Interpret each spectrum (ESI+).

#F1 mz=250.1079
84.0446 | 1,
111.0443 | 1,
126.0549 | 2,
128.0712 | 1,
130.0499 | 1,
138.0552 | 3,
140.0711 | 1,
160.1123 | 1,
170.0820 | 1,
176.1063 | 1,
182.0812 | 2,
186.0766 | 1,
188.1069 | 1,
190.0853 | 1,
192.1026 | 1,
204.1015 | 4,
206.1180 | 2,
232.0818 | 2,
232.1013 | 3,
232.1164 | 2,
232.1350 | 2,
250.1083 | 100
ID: Losses from the precursor: CO2 to 206.1180, CH2O2 to 204.1015. Composition C13H16NO4+; not identified further. This scan alone may not settle the call. Estimated probability 0.95. tR 0.9 min.

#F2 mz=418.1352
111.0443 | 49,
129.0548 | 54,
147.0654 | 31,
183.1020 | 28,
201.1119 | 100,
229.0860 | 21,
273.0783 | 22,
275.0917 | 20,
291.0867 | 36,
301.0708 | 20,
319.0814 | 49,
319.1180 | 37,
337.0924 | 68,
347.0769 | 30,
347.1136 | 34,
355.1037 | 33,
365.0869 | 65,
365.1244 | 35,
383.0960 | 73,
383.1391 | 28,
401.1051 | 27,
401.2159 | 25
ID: Main product ions: 337.0924 C16H17O8+, 201.1119 C10H17O4+. C17H24NO11+; most likely C17H20O11 as [M+NH4]+. No structure assigned. Estimated probability 0.89. tR 0.8 min.

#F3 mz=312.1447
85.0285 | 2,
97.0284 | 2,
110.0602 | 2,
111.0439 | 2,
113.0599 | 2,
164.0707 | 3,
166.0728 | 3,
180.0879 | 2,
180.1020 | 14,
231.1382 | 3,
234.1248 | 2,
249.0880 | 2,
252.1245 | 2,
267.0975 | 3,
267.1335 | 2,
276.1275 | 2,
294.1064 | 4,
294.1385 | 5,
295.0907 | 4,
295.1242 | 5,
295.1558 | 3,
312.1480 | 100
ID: Losses from the precursor: C2H4O2 to 252.1245, C5H8O4 to 180.1020. Low-mass fragments fit 166.0728 C6H8N5O+, 113.0599 C6H9O2+, 97.0284 C5H5O2+. No confident formula. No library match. tR 0.9 min.

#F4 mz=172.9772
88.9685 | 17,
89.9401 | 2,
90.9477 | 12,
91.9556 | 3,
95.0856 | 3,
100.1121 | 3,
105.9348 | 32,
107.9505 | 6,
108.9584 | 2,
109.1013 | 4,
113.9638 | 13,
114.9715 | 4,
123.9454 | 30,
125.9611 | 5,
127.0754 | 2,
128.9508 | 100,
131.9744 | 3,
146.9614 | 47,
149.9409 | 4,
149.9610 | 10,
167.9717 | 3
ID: Likely inorganic or metal-containing ion. Estimated probability 0.80. tR 0.8 min.

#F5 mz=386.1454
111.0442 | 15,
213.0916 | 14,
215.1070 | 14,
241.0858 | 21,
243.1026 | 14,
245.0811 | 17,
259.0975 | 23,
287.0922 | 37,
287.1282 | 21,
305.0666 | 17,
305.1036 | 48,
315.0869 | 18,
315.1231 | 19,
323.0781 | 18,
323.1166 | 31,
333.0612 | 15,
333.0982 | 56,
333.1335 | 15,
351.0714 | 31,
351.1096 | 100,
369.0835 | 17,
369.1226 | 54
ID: Losses from the precursor: H2O + NH3 to 351.1096. Low-mass fragments fit 111.0442 C6H7O2+. No confident formula. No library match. tR 0.8 min.

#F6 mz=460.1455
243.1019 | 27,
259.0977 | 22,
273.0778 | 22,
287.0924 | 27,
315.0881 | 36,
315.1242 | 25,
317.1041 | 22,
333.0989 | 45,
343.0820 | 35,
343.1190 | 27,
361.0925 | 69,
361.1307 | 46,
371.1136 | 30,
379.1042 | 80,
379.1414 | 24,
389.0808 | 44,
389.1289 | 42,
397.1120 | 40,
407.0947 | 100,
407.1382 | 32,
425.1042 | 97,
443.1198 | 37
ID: Losses from the precursor: NH3 to 443.1198. No confident formula. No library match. tR 0.7 min.

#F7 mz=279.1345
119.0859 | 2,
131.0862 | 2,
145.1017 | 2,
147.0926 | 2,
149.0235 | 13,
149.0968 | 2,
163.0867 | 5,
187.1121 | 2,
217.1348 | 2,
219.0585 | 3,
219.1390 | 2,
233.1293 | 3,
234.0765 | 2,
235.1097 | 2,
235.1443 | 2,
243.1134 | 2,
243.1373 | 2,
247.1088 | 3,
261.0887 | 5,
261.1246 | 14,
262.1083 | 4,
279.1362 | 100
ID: Losses from the precursor: NH3 to 262.1083, H2O to 261.1246, CH4O to 247.1088, CH2O2 to 233.1293. Low-mass fragments fit 149.0968 C10H13O+, 145.1017 C11H13+, 119.0859 C9H11+. No confident formula. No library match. tR 0.8 min.

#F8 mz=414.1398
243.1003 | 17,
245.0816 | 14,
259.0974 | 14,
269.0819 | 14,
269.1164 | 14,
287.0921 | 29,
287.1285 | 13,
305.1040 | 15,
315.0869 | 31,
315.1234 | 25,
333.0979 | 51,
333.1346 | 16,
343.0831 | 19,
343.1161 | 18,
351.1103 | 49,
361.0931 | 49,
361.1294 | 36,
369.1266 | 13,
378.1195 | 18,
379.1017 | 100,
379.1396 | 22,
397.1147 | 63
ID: Losses from the precursor: NH3 to 397.1147, 2 H2O to 378.1195. Fragments: 397.1147 C18H21O10+, 379.1017 C18H19O9+, 361.0931 C18H17O8+, 333.0979 C17H17O7+. C18H24NO10+; most likely C18H20O10 as [M+NH4]+. No structure assigned. Estimated probability 0.88. tR 0.7 min.

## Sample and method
Source given for the study: environmental samples
Instrument: Q Exactive
Study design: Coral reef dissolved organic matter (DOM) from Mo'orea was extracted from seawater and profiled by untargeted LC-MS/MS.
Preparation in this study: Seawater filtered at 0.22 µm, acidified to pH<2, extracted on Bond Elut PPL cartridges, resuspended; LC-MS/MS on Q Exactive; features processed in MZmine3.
Material: seawater DOM (PPL extract)
Setting: coral reef, Mo'orea
Method: Q Exactive LC-MS/MS, PPL extract
Study: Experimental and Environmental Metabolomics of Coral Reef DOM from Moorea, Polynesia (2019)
